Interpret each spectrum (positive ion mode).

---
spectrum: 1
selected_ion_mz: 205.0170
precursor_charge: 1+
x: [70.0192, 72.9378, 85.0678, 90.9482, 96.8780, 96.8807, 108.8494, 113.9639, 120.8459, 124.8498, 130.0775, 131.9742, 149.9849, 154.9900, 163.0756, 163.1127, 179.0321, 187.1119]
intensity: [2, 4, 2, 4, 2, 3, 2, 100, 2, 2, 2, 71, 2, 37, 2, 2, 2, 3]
Likely inorganic or metal-containing ion. Retention 12.2 min.

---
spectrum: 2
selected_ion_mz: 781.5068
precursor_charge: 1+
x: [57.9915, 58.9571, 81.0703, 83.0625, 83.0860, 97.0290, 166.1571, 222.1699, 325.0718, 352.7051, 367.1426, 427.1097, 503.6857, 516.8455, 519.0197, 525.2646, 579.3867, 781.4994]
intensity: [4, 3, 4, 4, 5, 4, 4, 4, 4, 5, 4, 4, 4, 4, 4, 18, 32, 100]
Small ions: 97.0290 C5H5O2+, 83.0860 C6H11+, 81.0703 C6H9+. Retention 12.3 min.

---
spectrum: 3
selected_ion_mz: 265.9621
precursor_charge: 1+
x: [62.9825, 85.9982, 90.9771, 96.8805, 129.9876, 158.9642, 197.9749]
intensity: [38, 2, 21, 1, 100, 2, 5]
Likely inorganic or metal-containing ion. Retention 12.3 min.

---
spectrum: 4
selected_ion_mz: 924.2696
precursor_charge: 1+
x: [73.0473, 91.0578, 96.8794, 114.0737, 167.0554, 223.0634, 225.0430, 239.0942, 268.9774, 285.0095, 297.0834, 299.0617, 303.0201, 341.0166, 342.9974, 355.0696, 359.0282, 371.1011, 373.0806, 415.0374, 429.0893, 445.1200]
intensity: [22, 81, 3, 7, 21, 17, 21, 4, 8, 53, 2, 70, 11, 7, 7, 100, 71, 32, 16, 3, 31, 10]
Likely siloxane background ion. Retention 12.3 min.

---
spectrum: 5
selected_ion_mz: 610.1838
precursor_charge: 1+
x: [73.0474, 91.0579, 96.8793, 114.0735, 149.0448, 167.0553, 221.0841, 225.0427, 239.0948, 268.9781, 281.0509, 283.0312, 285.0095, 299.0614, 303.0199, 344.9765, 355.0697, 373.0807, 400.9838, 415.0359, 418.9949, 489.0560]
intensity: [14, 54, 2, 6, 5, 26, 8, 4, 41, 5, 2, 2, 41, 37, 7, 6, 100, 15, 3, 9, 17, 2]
Likely siloxane background ion. Retention 12.3 min.

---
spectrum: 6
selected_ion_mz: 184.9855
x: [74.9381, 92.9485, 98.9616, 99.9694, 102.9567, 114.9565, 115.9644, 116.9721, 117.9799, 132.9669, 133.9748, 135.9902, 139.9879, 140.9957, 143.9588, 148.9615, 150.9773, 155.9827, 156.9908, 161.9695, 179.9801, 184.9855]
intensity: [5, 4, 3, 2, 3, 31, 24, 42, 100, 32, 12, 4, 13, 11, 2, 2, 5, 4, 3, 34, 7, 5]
Likely inorganic or metal-containing ion. Retention 12.4 min.

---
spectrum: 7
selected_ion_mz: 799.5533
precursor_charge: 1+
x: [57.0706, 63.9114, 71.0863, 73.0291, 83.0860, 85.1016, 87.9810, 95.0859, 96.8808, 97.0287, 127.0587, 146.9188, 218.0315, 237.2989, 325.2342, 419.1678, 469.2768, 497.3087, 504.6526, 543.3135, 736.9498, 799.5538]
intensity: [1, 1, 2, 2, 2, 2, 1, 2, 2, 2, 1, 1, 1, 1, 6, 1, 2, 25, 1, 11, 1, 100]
Small ions: 97.0287 C5H5O2+, 95.0859 C7H11+, 85.1016 C6H13+, 83.0860 C6H11+. Retention 12.4 min.

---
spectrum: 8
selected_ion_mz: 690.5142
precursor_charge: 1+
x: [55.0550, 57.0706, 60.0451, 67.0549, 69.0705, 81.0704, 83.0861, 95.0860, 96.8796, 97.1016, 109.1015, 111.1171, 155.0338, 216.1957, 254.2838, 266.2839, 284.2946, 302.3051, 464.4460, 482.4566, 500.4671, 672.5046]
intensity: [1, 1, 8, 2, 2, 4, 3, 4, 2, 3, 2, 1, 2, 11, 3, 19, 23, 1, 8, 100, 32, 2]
annotation: [null, null, "C2H6NO+", null, null, "C6H9+", null, "C7H11+", null, null, null, null, null, "C12H26NO2+", null, "C18H36N+", "C18H38NO+", null, "C30H58NO2+", "C30H60NO3+", "C30H62NO4+", null]
Likely the lipid HexCer 31:1;O4 (C37H71NO10, [M+H]+). Retention 12.4 min.

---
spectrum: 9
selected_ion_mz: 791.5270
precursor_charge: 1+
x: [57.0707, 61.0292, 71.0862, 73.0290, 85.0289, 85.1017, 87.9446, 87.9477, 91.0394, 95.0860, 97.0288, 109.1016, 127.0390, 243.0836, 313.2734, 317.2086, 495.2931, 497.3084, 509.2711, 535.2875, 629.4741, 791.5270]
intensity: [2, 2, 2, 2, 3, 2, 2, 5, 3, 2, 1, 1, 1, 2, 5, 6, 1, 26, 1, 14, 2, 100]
annotation: ["C4H9+", "C2H5O2+", "C5H11+", "C3H5O2+", "C4H5O2+", "C6H13+", null, null, "C3H7O3+", "C7H11+", "C5H5O2+", "C8H13+", "C6H7O3+", "C9H16NaO6+", "C19H37O3+", "C18H30NaO3+", "C25H44NaO8+", "C25H46NaO8+", null, "C27H44NaO9+", null, "precursor"]
Tentative composition C43H76NaO11+. Retention 12.5 min.

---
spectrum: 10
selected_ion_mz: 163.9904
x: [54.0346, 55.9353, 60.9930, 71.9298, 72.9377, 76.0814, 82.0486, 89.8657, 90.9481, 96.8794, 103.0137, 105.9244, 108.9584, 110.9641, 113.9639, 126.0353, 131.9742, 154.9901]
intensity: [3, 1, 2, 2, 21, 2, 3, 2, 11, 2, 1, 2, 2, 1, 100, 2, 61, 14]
Likely inorganic or metal-containing ion. Retention 12.5 min.

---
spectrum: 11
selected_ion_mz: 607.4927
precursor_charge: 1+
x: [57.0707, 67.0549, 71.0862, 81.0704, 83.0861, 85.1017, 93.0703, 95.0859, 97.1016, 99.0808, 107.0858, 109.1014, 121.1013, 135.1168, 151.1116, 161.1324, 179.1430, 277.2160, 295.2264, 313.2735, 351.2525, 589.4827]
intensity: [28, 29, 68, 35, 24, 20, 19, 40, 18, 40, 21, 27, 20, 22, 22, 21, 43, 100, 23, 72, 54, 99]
annotation: ["C4H9+", "C5H7+", "C5H11+", "C6H9+", "C6H11+", "C6H13+", "C7H9+", "C7H11+", "C7H13+", "C6H11O+", "C8H11+", "C8H13+", "C9H13+", "C10H15+", "C10H15O+", "C12H17+", "C12H19O+", "C18H29O2+", "C18H31O3+", "C19H37O3+", null, "C37H65O5+"]
Tentative composition C37H67O6+. Retention 12.5 min.

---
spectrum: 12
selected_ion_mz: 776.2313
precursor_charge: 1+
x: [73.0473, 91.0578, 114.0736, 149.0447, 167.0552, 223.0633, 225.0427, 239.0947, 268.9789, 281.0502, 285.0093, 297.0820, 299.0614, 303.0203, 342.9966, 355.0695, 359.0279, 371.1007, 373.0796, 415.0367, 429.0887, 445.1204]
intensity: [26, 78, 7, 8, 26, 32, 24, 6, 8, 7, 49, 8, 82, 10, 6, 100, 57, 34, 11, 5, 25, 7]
Likely siloxane background ion. Retention 12.6 min.

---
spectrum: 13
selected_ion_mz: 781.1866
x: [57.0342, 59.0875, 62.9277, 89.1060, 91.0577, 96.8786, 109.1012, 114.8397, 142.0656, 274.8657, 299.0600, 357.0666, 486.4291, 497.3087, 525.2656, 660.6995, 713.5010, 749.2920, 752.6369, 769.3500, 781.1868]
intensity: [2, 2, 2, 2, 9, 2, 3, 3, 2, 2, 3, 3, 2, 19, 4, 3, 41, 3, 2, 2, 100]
Small ions: 142.0656 C10H8N+, 109.1012 C8H13+. Retention 12.6 min.

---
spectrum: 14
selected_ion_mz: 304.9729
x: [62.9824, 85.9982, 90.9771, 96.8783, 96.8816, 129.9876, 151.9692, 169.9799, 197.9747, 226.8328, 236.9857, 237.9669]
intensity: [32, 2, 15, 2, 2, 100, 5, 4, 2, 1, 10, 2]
Likely inorganic or metal-containing ion. Retention 12.6 min.

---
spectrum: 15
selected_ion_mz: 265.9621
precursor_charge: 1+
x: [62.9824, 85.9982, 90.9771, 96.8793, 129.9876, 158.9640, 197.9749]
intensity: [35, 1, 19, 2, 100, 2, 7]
Likely inorganic or metal-containing ion. Retention 12.7 min.

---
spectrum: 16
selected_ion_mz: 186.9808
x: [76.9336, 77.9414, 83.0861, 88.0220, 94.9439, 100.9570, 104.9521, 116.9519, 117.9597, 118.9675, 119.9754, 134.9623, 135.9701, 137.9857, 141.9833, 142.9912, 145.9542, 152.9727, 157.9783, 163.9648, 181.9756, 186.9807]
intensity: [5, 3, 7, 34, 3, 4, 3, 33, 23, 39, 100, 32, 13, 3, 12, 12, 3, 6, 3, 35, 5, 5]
Likely inorganic or metal-containing ion. Retention 12.8 min.

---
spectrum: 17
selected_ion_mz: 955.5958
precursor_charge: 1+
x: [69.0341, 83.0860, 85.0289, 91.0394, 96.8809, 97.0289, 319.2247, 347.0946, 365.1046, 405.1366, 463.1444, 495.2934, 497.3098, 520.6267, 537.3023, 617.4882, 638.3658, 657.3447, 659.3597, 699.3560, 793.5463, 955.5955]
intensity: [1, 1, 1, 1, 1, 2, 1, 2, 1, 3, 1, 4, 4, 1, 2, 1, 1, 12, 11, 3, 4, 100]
Mass differences fit C6H10O5 to 793.5463. Small ions: 97.0289 C5H5O2+, 91.0394 C3H7O3+, 85.0289 C4H5O2+, 83.0860 C6H11+. Retention 12.8 min.

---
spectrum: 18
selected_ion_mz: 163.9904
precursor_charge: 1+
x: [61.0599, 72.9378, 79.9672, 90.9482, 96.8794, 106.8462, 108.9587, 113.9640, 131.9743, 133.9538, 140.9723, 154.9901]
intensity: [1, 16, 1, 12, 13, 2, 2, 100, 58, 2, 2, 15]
Likely inorganic or metal-containing ion. Retention 12.9 min.

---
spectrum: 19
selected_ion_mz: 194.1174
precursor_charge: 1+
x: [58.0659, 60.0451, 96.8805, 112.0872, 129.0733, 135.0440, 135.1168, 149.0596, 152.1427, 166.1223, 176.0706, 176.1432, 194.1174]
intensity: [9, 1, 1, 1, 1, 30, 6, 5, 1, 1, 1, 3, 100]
annotation: ["C3H8N+", null, null, null, null, "C8H7O2+", "C10H15+", "C9H9O2+", null, null, null, null, "precursor"]
C11H16NO2+; most likely C11H16NO2 as [M]+. No structure assigned. Retention 13.2 min.
Structure candidates for C11H16NO2 [M]+, most likely first: (4-carboxyphenyl)methyl-trimethylazanium, C[N+](C)(C)Cc1ccc(C(=O)O)cc1, p=51% | (3-carboxyphenyl)methyl-trimethylazanium, C[N+](C)(C)Cc1cccc(C(=O)O)c1, p=6% | other, p=43%

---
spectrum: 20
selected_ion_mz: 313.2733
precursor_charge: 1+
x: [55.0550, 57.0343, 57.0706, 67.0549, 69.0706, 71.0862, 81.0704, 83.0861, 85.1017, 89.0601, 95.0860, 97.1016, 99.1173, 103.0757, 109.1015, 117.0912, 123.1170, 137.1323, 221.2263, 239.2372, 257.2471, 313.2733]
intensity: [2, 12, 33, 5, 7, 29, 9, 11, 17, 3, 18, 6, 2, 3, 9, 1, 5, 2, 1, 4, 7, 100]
annotation: ["C4H7+", "C3H5O+", "C4H9+", "C5H7+", "C5H9+", "C5H11+", "C6H9+", "C6H11+", "C6H13+", null, "C7H11+", "C7H13+", "C7H15+", "C5H11O2+", "C8H13+", null, "C9H15+", "C10H17+", null, "C16H31O+", "C16H33O2+", "precursor"]
Likely the lipid MG 16:0 (C19H38O4, [M+H-H2O]+). Retention 13.2 min.

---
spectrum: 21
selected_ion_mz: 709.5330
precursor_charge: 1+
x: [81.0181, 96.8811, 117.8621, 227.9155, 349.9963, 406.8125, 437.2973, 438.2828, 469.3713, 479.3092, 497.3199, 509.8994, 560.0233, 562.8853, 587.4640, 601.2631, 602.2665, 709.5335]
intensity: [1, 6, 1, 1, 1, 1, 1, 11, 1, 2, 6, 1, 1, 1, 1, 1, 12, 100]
Tentative composition C38H74N2NaO8+. This ion alone may not settle the call. Retention 13.2 min.

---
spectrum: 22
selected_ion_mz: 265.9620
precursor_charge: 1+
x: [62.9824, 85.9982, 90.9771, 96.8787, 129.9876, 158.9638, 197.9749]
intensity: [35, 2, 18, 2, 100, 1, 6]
Likely inorganic or metal-containing ion. Retention 13.3 min.

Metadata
Source given for the study: environmental samples
Run details: material: algae extract; method: laboratory 9; extract: PPL solid-phase extraction
Study: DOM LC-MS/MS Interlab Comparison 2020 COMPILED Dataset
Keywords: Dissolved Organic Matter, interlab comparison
